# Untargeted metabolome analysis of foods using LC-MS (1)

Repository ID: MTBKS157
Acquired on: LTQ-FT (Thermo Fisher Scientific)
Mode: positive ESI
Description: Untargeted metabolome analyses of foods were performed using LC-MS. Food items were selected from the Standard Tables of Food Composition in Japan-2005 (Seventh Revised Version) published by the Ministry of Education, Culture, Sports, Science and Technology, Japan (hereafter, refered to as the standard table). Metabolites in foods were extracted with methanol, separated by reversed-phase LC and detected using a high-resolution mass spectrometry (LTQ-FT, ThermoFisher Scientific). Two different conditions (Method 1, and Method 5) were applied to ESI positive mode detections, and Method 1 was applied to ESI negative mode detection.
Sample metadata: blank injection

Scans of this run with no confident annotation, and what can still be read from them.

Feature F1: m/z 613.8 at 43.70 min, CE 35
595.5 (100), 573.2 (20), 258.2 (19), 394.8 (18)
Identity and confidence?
Reads as inorganic or metal-containing ion. Estimated probability 0.65. The spectrum may be mixed.

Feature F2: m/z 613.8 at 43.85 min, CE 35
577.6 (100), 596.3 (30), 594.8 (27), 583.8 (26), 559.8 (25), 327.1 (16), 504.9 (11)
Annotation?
Reads as inorganic or metal-containing ion. Estimated probability 0.65.

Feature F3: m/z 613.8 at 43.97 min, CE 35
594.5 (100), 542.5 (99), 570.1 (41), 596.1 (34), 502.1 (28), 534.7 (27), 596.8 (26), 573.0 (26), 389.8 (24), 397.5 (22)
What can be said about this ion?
Reads as inorganic or metal-containing ion. Estimated probability 0.65.
